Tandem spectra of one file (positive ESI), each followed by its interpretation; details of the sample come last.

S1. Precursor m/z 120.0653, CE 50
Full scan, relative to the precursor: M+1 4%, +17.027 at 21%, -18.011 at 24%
118.0655;5
103.0541;100
102.0547;14 (C4H8NO2+)
93.0700;19
91.0542;9
77.0386;4
74.0599;61 (C3H8NO+)
57.0333;7 (C3H5O+)
56.0494;57 (C3H6N+)
Best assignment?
Composition C4H10NO3+; not identified further. Class: Carboxylic acids and derivatives. (p = 1.00). tR 12.6 min.

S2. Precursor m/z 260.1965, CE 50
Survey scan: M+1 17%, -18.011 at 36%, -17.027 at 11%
147.1130;17 (C6H15N2O2+)
130.0865;16 (C6H12NO2+)
129.1021;11 (C6H13N2O+)
86.0963;30 (C5H12N+)
85.0478;14
84.0806;100 (C5H10N+)
84.0444;27 (C4H6NO+)
56.0494;6 (C3H6N+)
What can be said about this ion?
[M+H]+ of C12H25N3O3; a weak lead is H-Lys-Leu-OH, CC(C)CC(NC(=O)C(N)CCCCN)C(=O)O or something close to it. Class: Carboxylic acids and derivatives. (p = 0.54). tR 12.6 min.
Possible structures for C12H25N3O3 [M+H]+ (probability): H-Lys-Leu-OH, CC(C)CC(NC(=O)C(N)CCCCN)C(=O)O, p=54%; Lysyl-Isoleucine, CCC(C)C(NC(=O)C(N)CCCCN)C(=O)O, p=4%; not listed, p=42%

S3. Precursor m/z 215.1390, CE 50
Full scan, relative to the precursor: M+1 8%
72.0807;5 (C4H10N+)
70.0650;100 (C4H8N+)
Annotation?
[M+H]+ of C10H18N2O3; probably H-Pro-Val-OH, CC(C)C(NC(=O)C1CCCN1)C(=O)O or a near isomer. Class: Carboxylic acids and derivatives. (p = 0.78). tR 12.6 min.
Possible structures for C10H18N2O3 [M+H]+ (probability): H-Pro-Val-OH, CC(C)C(NC(=O)C1CCCN1)C(=O)O, p=78%; not listed, p=22%

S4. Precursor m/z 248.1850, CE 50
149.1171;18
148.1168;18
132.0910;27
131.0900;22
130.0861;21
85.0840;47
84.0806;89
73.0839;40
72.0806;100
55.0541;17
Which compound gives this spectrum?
Small ions: 149.1171 C7H17O3+, 130.0861 C6H12NO2+, 84.0806 C5H10N+, 72.0806 C4H10N+, 55.0541 C4H7+. Often a marker: 84.0806 (lysine or pipecolate immonium); isomers are possible. tR 12.6 min.

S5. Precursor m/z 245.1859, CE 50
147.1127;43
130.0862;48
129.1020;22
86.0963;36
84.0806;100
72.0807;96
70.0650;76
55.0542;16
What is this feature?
Small ions: 147.1127 C6H15N2O2+, 130.0862 C6H12NO2+, 129.1020 C6H13N2O+, 86.0963 C5H12N+, 84.0806 C5H10N+, 72.0807 C4H10N+, 70.0650 C4H8N+, 55.0542 C4H7+. Often a marker: 86.0963 (leucine or isoleucine immonium), 84.0806 (lysine or pipecolate immonium), 70.0650 (proline immonium); isomers are possible. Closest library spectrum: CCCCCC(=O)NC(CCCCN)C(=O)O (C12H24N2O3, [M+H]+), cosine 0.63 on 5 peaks; too weak to name it. The spectrum may be mixed. tR 12.6 min.

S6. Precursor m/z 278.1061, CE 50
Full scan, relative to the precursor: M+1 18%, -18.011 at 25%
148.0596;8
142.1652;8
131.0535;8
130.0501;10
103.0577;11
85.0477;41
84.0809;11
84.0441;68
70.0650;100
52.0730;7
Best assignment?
[M+H]+ of C10H16N2O7, probably .gamma.-Glutamyl-L-glutamic Acid, NC(CCC(=O)NC(CCC(=O)O)C(=O)O)C(=O)O. Class: Carboxylic acids and derivatives. What was isolated is the M+1 isotope of that ion. (p = 0.77). tR 12.6 min.

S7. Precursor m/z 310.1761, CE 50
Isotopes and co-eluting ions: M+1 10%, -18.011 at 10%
147.1130;39 (C6H15N2O2+)
136.0756;79 (C8H10NO+)
130.0862;40 (C6H12NO2+)
129.1025;24 (C6H13N2O+)
119.0492;22 (C8H7O+)
91.0540;38 (C7H7+)
84.0806;100 (C5H10N+)
Annotation?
[M+H]+ of C15H23N3O4; probably tyrosyllysine, NCCCCC(NC(=O)C(N)Cc1ccc(O)cc1)C(=O)O or a near isomer. Class: Carboxylic acids and derivatives. (p = 0.73). tR 12.6 min.
Possible structures for C15H23N3O4 [M+H]+ (probability): tyrosyllysine, NCCCCC(NC(=O)C(N)Cc1ccc(O)cc1)C(=O)O, p=73%; not listed, p=27%

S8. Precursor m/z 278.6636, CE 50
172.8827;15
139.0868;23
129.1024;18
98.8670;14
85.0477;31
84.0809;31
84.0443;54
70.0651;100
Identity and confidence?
Small ions: 70.0651 C4H8N+. Often a marker: 70.0651 (proline immonium); isomers are possible. tR 12.6 min.

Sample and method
MS platform: Thermo Orbitrap Exploris 240
Run type: pooled QC
Run details: material: Bacterial cells
Data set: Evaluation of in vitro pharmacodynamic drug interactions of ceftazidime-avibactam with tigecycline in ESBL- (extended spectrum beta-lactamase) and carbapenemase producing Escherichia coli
